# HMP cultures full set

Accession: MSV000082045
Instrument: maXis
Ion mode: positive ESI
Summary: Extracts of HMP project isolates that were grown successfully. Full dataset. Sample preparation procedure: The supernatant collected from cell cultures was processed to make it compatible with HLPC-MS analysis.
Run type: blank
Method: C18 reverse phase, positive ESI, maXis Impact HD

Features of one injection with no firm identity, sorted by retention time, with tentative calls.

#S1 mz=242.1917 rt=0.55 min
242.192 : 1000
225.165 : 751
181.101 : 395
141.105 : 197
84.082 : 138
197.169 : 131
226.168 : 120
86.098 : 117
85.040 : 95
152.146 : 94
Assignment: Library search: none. No formula scored well. Mass differences fit NH3 to 225.165, CH3NO to 197.169.

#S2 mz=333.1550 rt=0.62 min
159.090 : 1000 = C10H11N2+
130.064 : 553 = C9H8N+
170.059 : 478 = C11H8NO+
132.079 : 435 = C9H10N+
185.164 : 411
316.129 : 401
86.096 : 373 = C5H12N+
147.075 : 270 = C5H11N2O3+
299.103 : 253
213.158 : 188
Assignment: [M+H]+ of C16H20N4O4; a weak lead is tryptophylglutamine, NC(=O)CCC(NC(=O)C(N)Cc1c[nH]c2ccccc12)C(=O)O or something close to it.
Chance of each structure for C16H20N4O4 [M+H]+: tryptophylglutamine, NC(=O)CCC(NC(=O)C(N)Cc1c[nH]c2ccccc12)C(=O)O 0.52 | Tryptophyl-Gamma-glutamate, NC(CCC(=O)NC(=O)C(N)Cc1c[nH]c2ccccc12)C(=O)O 0.03 | something else 0.45

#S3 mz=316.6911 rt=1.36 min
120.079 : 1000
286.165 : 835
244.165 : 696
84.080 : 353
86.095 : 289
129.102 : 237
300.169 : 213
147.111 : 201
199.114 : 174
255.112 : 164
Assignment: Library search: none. No formula scored well. Small ions: 86.095 C5H12N+, 84.080 C5H10N+. Possible markers: 86.095 (leucine or isoleucine immonium), 84.080 (lysine or pipecolate immonium).

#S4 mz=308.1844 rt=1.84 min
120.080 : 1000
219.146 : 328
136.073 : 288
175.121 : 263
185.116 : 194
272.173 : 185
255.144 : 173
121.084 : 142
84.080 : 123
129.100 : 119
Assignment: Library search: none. Ranked ion formulas (unconfirmed): C17H26NO4+ (59% of fragment height). Small ions: 120.080 C8H10N+, 84.080 C5H10N+. Possible markers: 120.080 (phenylalanine immonium).

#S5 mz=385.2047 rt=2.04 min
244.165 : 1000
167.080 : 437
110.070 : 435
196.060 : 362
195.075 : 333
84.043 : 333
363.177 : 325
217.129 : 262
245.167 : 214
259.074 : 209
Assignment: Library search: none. No formula scored well. Small ions: 84.043 C4H6NO+. Possible markers: 84.043 (glutamate or glutamine fragment).

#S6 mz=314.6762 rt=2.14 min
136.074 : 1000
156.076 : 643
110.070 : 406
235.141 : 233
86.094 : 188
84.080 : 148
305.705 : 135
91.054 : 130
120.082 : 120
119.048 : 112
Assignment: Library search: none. No formula scored well. Small ions: 91.054 C7H7+, 86.094 C5H12N+, 84.080 C5H10N+. Possible markers: 86.094 (leucine or isoleucine immonium).

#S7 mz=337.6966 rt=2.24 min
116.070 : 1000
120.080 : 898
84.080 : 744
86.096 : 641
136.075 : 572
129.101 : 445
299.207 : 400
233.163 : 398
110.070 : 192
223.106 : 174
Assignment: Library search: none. No formula scored well. Small ions: 120.080 C8H10N+, 116.070 C5H10NO2+, 86.096 C5H12N+, 84.080 C5H10N+. Possible markers: 120.080 (phenylalanine immonium), 86.096 (leucine or isoleucine immonium), 84.080 (lysine or pipecolate immonium).

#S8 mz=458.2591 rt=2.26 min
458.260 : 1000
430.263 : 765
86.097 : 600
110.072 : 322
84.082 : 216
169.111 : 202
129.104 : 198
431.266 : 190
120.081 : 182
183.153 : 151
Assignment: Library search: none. No formula scored well. Mass differences fit CO to 430.263.
